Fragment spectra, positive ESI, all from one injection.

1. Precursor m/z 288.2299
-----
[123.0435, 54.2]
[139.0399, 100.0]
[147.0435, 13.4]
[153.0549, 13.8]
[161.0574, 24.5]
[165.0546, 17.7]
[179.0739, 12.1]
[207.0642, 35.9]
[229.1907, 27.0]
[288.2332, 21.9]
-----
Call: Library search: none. No confident formula. RT = 1.7 min

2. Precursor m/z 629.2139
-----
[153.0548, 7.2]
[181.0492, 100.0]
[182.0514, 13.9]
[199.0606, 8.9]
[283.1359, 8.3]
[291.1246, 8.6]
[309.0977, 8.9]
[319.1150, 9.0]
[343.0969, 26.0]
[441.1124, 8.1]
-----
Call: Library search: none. No confident formula. Low-mass fragments fit 153.0548 C8H9O3+. RT = 2.6 min

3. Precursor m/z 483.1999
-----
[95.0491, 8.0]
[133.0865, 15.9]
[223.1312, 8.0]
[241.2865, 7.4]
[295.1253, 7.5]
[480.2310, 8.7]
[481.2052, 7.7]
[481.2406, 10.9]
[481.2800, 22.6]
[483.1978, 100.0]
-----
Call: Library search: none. No confident formula. Low-mass fragments fit 133.0865 C6H13O3+. Possible markers: 133.0865 (polyethylene glycol unit). RT = 3.6 min

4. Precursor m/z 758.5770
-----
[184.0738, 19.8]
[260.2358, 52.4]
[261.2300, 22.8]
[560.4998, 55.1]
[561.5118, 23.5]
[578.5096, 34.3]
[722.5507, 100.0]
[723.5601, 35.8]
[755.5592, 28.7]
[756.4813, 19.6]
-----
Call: Tentative composition C42H80NO10+. RT = 8.0 min

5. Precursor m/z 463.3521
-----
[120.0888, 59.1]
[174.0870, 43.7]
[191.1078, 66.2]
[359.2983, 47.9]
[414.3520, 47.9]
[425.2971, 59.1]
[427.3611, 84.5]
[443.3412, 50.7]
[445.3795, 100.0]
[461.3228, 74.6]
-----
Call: Tentative composition C30H48NaO2+. This ion alone may not settle the call. Some main peaks are unassigned, so the spectrum may be mixed. RT = 8.1 min

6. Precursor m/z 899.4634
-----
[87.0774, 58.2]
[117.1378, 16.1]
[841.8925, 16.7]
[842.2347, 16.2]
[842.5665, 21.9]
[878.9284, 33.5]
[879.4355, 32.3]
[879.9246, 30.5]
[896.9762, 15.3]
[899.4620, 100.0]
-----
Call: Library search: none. No confident formula. Low-mass fragments fit 117.1378 C6H17N2+. RT = 9.5 min

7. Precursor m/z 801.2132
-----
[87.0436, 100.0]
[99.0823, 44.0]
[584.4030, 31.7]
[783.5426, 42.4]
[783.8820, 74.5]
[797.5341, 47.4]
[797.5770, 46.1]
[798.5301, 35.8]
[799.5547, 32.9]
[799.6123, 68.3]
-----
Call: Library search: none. No confident formula. Low-mass fragments fit 87.0436 C4H7O2+. RT = 10.1 min

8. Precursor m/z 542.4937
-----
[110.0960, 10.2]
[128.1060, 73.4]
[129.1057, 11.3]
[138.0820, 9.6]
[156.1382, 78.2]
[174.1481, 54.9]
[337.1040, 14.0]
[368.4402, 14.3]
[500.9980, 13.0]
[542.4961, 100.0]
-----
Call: Peaks explained: 174.1481 C9H20NO2+, 156.1382 C9H18NO+, 128.1060 C7H14NO+, 110.0960 C7H12N+. Tentative composition C36H64NO2+. RT = 10.1 min

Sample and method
Organism or sample type: Homo sapiens
Instrument: maXis
Sample: material: feces
Data set: Danone fermentation study
